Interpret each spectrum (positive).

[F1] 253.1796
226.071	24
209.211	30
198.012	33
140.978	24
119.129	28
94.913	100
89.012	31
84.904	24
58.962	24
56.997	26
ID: Tentative composition C15H25O3+. This ion alone may not settle the call. Much of the strong signal is not assigned to this ion. Eluted at 58.0 min.

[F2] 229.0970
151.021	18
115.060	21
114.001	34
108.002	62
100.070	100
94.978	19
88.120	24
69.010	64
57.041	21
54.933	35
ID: Tentative composition C13H13N2O2+. This scan alone may not settle the call. Much of the strong signal is not assigned to this ion. Eluted at 58.0 min.

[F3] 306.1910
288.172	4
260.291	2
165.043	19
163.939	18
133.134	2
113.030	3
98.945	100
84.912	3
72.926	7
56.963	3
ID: Tentative composition C14H28NO6+. This scan alone may not settle the call. Much of the strong signal is not assigned to this ion. Eluted at 58.0 min.

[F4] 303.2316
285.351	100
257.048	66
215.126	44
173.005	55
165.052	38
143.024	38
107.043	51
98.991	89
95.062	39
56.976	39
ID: Tentative composition C20H31O2+. Much of the strong signal is not assigned to this ion. Eluted at 58.0 min.

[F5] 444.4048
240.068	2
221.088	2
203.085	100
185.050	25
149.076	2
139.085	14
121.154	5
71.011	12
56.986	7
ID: The ion is C26H54NO4+. This scan alone may not settle the call. Eluted at 58.0 min.

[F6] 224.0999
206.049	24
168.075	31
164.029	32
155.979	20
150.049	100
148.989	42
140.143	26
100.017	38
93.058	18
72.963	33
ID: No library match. No confident formula. Eluted at 58.0 min.

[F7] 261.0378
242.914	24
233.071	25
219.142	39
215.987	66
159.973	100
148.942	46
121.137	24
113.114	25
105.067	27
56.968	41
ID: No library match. No confident formula. Eluted at 58.0 min.

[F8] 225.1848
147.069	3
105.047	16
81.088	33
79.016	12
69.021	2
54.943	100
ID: The ion is C14H25O2+. This scan alone may not settle the call. Much of the strong signal is not assigned to this ion. Eluted at 58.0 min.

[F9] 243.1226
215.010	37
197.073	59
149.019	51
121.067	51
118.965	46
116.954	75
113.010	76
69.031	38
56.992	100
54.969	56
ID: Tentative composition C12H19O5+. This ion alone may not settle the call. Much of the strong signal is not assigned to this ion. Eluted at 58.0 min.

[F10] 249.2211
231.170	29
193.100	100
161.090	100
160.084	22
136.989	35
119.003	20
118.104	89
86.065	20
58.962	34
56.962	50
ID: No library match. No confident formula. Eluted at 58.0 min.

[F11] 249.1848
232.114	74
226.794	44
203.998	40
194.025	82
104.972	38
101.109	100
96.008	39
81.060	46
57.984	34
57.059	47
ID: Tentative composition C16H25O2+. This scan alone may not settle the call. Much of the strong signal is not assigned to this ion. Eluted at 58.0 min.

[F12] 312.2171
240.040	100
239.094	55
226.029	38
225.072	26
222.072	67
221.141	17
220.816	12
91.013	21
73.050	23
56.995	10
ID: Tentative composition C17H30NO4+. Much of the strong signal is not assigned to this ion. Eluted at 58.0 min.

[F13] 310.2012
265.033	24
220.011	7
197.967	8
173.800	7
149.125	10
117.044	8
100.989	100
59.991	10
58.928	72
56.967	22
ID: Tentative composition C17H28NO4+. Much of the strong signal is not assigned to this ion. Eluted at 58.0 min.

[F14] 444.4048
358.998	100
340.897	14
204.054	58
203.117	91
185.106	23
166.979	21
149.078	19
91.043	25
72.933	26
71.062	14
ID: Tentative composition C26H54NO4+. This scan alone may not settle the call. Much of the strong signal is not assigned to this ion. Eluted at 58.0 min.

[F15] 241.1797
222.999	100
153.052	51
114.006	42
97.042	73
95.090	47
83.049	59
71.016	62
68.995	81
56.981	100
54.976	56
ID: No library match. No confident formula. Eluted at 58.0 min.

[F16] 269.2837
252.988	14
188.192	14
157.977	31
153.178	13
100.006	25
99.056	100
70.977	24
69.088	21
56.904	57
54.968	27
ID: Tentative composition C18H37O+. Much of the strong signal is not assigned to this ion. Eluted at 58.0 min.

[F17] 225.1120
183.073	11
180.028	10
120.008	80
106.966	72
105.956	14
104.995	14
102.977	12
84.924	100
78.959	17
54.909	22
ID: The ion is C12H17O4+. This scan alone may not settle the call. Much of the strong signal is not assigned to this ion. Eluted at 58.0 min.

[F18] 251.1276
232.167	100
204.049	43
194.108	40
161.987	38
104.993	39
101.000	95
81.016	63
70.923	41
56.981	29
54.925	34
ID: The ion is C14H19O4+. This scan alone may not settle the call. Much of the strong signal is not assigned to this ion. Eluted at 58.0 min.

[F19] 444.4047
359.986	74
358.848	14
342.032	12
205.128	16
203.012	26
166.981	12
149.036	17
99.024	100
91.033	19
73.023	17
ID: Tentative composition C26H54NO4+. Much of the strong signal is not assigned to this ion. Eluted at 58.0 min.

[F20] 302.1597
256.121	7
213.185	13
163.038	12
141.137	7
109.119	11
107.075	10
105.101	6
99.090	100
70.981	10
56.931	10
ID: The ion is C14H24NO6+. This scan alone may not settle the call. Eluted at 58.0 min.

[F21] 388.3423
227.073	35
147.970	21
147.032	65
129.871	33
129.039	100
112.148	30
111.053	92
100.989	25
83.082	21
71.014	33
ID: Tentative composition C22H46NO4+. This scan alone may not settle the call. Much of the strong signal is not assigned to this ion. Eluted at 58.0 min.

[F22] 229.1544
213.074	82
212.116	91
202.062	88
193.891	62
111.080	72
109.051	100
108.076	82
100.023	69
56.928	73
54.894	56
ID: Tentative composition C11H21N2O3+. This scan alone may not settle the call. Much of the strong signal is not assigned to this ion. Eluted at 58.0 min.

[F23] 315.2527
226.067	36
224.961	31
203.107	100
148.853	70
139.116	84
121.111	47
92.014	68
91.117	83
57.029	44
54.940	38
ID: Tentative composition C18H35O4+. Much of the strong signal is not assigned to this ion. Eluted at 58.0 min.

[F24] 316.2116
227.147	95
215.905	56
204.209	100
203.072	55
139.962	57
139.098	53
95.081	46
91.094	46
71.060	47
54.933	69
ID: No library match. No confident formula. Eluted at 58.0 min.

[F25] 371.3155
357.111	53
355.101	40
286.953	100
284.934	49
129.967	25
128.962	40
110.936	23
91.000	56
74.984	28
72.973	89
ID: Tentative composition C22H43O4+. This ion alone may not settle the call. Much of the strong signal is not assigned to this ion. Eluted at 58.0 min.

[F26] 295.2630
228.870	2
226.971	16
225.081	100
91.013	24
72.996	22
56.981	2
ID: Likely siloxane background ion. This scan alone may not settle the call. (p = 0.93). Eluted at 58.0 min.

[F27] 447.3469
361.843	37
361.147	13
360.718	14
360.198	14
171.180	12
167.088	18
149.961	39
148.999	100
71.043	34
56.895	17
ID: Tentative composition C28H47O4+. This scan alone may not settle the call. Much of the strong signal is not assigned to this ion. Eluted at 57.9 min.

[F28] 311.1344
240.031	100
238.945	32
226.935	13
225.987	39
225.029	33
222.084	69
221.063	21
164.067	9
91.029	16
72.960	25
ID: Likely siloxane background ion. This scan alone may not settle the call. (p = 0.93). Eluted at 58.0 min.

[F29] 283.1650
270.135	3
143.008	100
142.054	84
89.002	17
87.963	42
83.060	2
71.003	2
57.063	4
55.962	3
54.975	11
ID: Tentative composition C14H23N2O4+. Much of the strong signal is not assigned to this ion. Eluted at 58.0 min.

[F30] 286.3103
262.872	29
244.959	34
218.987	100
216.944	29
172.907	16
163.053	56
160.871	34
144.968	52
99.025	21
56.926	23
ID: Tentative composition C18H40NO+. Much of the strong signal is not assigned to this ion. Eluted at 58.0 min.

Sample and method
Sample origin: Homo sapiens
Instrument: Orbitrap Eclipse
Run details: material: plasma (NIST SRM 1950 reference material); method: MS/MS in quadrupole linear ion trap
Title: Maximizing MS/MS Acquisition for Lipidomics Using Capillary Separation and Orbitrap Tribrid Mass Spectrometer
